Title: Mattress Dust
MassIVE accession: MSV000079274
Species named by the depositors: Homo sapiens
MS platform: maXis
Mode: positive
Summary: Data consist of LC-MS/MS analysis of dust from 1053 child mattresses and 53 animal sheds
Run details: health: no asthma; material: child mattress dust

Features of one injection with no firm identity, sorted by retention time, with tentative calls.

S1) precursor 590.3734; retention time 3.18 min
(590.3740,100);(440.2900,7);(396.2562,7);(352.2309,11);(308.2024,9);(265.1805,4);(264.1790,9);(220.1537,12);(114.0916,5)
Best ion formula, uncertain: C26H56NO13+. Confidence 0.53.
Assigned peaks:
590.3740 = C26H56NO13+ precursor
440.2900 = C20H42NO9+
396.2562 = C18H38NO8+
352.2309 = C16H34NO7+
308.2024 = C21H26NO+
264.1790 = C12H26NO5+
220.1537 = C10H22NO4+
114.0916 = C6H12NO+
Possible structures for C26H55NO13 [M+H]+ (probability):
OCCOCCOCCOCCOCCOCCNCCOCCOCCOCCOCCOCCOCCO: 0.06
NCCOCCOCCOCCOCCOCCOCCOCCOCCOCCOCCOCCOCCO: 0.05
something else: 0.89

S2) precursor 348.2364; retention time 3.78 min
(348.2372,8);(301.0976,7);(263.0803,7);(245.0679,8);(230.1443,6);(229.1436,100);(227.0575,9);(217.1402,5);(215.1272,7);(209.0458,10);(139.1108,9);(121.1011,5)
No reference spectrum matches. Ranked ion formulas (unconfirmed): C17H34NO6+ (score 0.19, explains 49%).

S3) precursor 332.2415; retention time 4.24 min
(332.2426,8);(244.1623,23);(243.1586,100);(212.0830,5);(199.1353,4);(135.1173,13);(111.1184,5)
Ion C17H34NO5+, likely [M]+ of C17H34NO5; structure open. Confidence 0.73.
Assigned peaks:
332.2426 = C17H34NO5+ precursor
243.1586 = C13H23O4+
135.1173 = C10H15+
111.1184 = C8H15+
Possible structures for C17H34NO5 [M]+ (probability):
C[N+](C)(CCO)CCOC(=O)CCCCCCCCCC(=O)O (in silico): 0.16
something else: 0.84

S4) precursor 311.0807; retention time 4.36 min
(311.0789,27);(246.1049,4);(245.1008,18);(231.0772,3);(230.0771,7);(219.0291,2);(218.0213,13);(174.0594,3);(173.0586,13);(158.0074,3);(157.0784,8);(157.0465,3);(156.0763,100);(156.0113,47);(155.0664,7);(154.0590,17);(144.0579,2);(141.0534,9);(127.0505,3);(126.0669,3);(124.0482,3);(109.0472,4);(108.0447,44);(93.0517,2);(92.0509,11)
Likely Sulfadimethoxine, COc1cc(NS(=O)(=O)c2ccc(N)cc2)nc(OC)n1 (C12H14N4O4S, [M+H]+). Class: Benzene and substituted derivatives. Confidence 0.78.
Assigned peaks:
311.0789 = C12H15N4O4S+ precursor
245.1008 = C12H13N4O2+
156.0763 = C6H10N3O2+ (piece *Nc1cc(OC)nc(OC)n1)
156.0113 = C6H6NO2S+ (piece *S(=O)(=O)c1ccc(N)cc1)
141.0534 = C7H9O3+
108.0447 = C6H6NO+
Possible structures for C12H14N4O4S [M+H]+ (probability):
Sulfadimethoxine, COc1cc(NS(=O)(=O)c2ccc(N)cc2)nc(OC)n1: 0.78
sulphamoprine, COc1cc(OC)nc(NS(=O)(=O)c2ccc(N)cc2)n1: 0.09
Sulfadoxine, COc1ncnc(NS(=O)(=O)c2ccc(N)cc2)c1OC: 0.05
something else: 0.08

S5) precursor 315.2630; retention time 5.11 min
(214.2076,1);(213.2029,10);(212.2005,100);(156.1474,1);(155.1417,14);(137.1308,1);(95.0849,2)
Tentatively 2-[3-(decanoylamino)propyl-dimethylazaniumyl]acetate, CCCCCCCCCC(=O)NCCC[N+](C)(C)CC(=O)[O-] (C17H34N2O3, [M+H]+). Confidence 0.54.
Assigned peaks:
212.2005 = C13H26NO+
155.1417 = C10H19O+
Possible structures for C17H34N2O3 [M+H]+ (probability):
2-[3-(decanoylamino)propyl-dimethylazaniumyl]acetate, CCCCCCCCCC(=O)NCCC[N+](C)(C)CC(=O)[O-]: 0.54
something else: 0.46

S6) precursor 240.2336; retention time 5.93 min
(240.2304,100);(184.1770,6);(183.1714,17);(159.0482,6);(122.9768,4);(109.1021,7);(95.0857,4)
Best ion formula, uncertain: C15H30NO+. This scan alone may not settle the call.

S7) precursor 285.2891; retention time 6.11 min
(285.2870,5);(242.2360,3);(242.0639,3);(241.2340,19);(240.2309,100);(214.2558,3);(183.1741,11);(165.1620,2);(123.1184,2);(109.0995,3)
Likely N-[3-(Dimethylamino)propyl]dodecanamide, CCCCCCCCCCCC(=O)NCCCN(C)C or a close isomer (C17H36N2O, [M+H]+). Class: Fatty Acyls. Confidence 0.89.
Assigned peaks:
285.2870 = C17H37N2O+ precursor
240.2309 = C15H30NO+
183.1741 = C12H23O+
Possible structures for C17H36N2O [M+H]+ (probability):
N-[3-(Dimethylamino)propyl]dodecanamide, CCCCCCCCCCCC(=O)NCCCN(C)C: 0.89
something else: 0.11

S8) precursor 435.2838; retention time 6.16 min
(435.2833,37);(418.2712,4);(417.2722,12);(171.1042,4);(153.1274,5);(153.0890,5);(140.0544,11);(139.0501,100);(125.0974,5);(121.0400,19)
Ion C24H39N2O5+, likely [M+H]+ of C24H38N2O5; structure open. Confidence 0.83.
Assigned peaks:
435.2833 = C24H39N2O5+ precursor
417.2722 = C24H37N2O4+
153.1274 = C10H17O+
153.0890 = C9H13O2+
139.0501 = C6H7N2O2+
125.0974 = C8H13O+
121.0400 = C6H5N2O+
Possible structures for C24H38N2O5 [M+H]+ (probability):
O=C(O)CCCCCCCCCCCCCCCCC(=O)Nc1ncccc1C(=O)O (in silico): 0.11
something else: 0.89

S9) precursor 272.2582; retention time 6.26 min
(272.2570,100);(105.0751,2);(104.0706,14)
Ion formula C16H34NO2+; adduct and structure open. Confidence 1.00.
Assigned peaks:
272.2570 = C16H34NO2+ precursor
104.0706 = C4H10NO2+
Possible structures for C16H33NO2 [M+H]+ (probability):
2-(Dodecyldimethylammonio)acetate, CCCCCCCCCCCC[N+](C)(C)CC(=O)[O-]: 0.30
something else: 0.70

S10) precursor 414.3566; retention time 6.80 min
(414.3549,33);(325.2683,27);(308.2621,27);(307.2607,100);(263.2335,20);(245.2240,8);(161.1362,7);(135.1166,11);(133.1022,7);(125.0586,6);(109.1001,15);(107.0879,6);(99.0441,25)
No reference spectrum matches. Ranked ion formulas (unconfirmed): C24H48NO4+ (score 0.17, explains 34%).

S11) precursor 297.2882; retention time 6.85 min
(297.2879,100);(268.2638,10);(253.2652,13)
Ion formula C18H37N2O+; adduct and structure open. Confidence 0.92.
Assigned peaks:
297.2879 = C18H37N2O+ precursor
268.2638 = C17H34NO+
253.2652 = C16H33N2+

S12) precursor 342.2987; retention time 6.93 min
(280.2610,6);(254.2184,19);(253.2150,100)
Best ion formula, uncertain: C20H40NO3+. Confidence 0.52.
Assigned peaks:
280.2610 = C18H34NO+
253.2150 = C16H29O2+
Possible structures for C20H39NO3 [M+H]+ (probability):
CCC(O)CN1C(C)(C)CC(C(=O)OC)CC1(C)CCCC(C)C: 0.10
something else: 0.90

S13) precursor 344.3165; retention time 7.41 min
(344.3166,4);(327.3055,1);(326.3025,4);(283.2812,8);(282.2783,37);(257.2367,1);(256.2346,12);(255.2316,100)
Best ion formula, uncertain: C20H42NO3+. Confidence 0.74.
Assigned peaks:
344.3166 = C20H42NO3+ precursor
282.2783 = C18H36NO+
255.2316 = C16H31O2+

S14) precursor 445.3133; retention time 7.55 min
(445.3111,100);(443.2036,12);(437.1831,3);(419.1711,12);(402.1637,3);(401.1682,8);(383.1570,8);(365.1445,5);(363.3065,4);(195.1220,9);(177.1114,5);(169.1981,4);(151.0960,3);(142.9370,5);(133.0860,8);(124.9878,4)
Best ion formula, uncertain: C22H46NaO7+.

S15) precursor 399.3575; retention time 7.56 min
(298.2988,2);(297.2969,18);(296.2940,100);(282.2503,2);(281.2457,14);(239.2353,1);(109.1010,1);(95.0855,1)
Likely pendecamaine, CCCCCCCCCCCCCCCC(=O)NCCC[N+](C)(C)CC(=O)[O-] or a close isomer (C23H46N2O3, [M+H]+). Confidence 0.80.
Assigned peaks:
296.2940 = C19H38NO+
281.2457 = C18H33O2+
Possible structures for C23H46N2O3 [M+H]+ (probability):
pendecamaine, CCCCCCCCCCCCCCCC(=O)NCCC[N+](C)(C)CC(=O)[O-]: 0.80
something else: 0.20

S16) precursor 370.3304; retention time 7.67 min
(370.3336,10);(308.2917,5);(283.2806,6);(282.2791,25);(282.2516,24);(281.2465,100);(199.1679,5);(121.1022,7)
Ion C22H44NO3+, likely [M]+ of C22H44NO3; structure open. Confidence 0.81.
Assigned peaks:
370.3336 = C22H44NO3+ precursor
308.2917 = C20H38NO+
282.2791 = C18H36NO+
281.2465 = C18H33O2+
199.1679 = C12H23O2+
121.1022 = C9H13+
Possible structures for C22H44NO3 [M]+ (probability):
CCCCCCC=CCCCCCCCC(=O)OCC[N+](C)(C)CCO (in silico): 0.19
something else: 0.81

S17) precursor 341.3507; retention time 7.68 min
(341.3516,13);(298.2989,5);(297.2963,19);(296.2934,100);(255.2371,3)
Likely N-[3-(dimethylamino)propyl]hexadecanamide, CCCCCCCCCCCCCCCC(=O)NCCCN(C)C or a close isomer (C21H44N2O, [M+H]+). Confidence 0.74.
Assigned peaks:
341.3516 = C21H45N2O+ precursor
296.2934 = C19H38NO+
Possible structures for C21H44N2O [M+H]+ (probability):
N-[3-(dimethylamino)propyl]hexadecanamide, CCCCCCCCCCCCCCCC(=O)NCCCN(C)C: 0.74
something else: 0.26

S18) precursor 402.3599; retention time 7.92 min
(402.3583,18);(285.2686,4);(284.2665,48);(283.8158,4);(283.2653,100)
Likely 2-hexadecanoyloxyethyl-bis(2-hydroxyethyl)-methylazanium, CCCCCCCCCCCCCCCC(=O)OCC[N+](C)(CCO)CCO or a close isomer (C23H48NO4, [M]+). Confidence 0.70.
Assigned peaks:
402.3583 = C23H48NO4+ precursor
283.2653 = C18H35O2+
Possible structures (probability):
2-hexadecanoyloxyethyl-bis(2-hydroxyethyl)-methylazanium, CCCCCCCCCCCCCCCC(=O)OCC[N+](C)(CCO)CCO as [M]+: 0.70
2-[2-[2-(methylamino)ethoxy]ethoxy]ethyl hexadecanoate, CCCCCCCCCCCCCCCC(=O)OCCOCCOCCNC as [M+H]+: 0.03
something else: 0.27

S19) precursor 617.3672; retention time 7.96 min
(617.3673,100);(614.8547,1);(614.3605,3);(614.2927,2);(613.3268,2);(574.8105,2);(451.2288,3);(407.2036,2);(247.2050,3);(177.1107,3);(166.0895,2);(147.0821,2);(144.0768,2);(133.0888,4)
Best ion formula, uncertain: C33H54NaO9+. Another ion of the same compound would help confirm this. Confidence 0.63.
Assigned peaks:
617.3673 = C33H54NaO9+ precursor
147.0821 = C10H11O+
